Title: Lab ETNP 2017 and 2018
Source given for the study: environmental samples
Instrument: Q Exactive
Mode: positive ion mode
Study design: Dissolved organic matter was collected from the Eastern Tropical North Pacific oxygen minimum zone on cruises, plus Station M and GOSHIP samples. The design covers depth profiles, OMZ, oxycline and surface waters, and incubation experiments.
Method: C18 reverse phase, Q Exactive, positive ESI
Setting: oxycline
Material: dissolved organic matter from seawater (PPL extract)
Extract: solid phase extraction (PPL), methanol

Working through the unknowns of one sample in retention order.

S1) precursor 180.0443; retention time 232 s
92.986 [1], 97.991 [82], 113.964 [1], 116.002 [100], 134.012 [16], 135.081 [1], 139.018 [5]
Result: Probably not a sample metabolite as such: calcium adduct ion, CaC6H10N3O+. Confidence 0.90.

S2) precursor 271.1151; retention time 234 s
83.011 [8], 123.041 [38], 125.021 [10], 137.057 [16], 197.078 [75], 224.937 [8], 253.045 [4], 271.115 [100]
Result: Best ion formula, uncertain: C11H20NaO6+. Confidence 0.52.
Assigned peaks: 83.011 = C2H4NaO2+ | 123.041 = C5H8NaO2+ | 125.021 = C4H6NaO3+ | 137.057 = C6H10NaO2+ | 197.078 = C8H14NaO4+ (C3H6O2 lost) | 271.115 = precursor

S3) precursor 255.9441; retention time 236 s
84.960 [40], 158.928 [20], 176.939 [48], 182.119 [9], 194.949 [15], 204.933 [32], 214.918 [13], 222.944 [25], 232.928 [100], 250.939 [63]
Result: Likely inorganic or metal-containing ion. Confidence 0.80.

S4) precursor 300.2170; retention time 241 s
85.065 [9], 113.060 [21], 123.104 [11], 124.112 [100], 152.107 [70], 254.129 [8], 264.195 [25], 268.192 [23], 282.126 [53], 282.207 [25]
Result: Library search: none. No confident formula. Precursor loses H2O to 282.207, CH4O to 268.192, 2 H2O to 264.195. Fragments with one fitting formula: 152.107 C9H14NO+, 124.112 C8H14N+, 113.060 C6H9O2+, 85.065 C5H9O+.

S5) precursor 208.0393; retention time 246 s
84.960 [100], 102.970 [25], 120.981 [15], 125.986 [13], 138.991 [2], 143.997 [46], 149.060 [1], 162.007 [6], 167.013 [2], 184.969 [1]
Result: Probably not a sample metabolite as such: calcium adduct ion, CaC7H10N3O2+. Confidence 0.80.

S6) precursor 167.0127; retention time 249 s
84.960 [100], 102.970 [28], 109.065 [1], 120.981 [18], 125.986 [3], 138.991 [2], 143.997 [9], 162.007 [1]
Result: Likely inorganic or metal-containing ion. Confidence 0.80.

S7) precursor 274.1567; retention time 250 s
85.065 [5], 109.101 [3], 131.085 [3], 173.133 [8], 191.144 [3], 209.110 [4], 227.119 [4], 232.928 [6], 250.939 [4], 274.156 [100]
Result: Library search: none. No confident formula. Fragments with one fitting formula: 173.133 C13H17+, 131.085 C10H11+, 109.101 C8H13+, 85.065 C5H9O+.

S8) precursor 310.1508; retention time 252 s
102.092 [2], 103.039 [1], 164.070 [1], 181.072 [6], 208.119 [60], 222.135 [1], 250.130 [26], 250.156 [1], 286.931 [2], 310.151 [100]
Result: Best ion formula, uncertain: C13H20N5O4+. Confidence 0.60.
Assigned peaks: 181.072 = C7H9N4O2+ | 208.119 = C9H14N5O+ | 250.130 = C11H16N5O2+ (C2H4O2 lost) | 310.151 = precursor
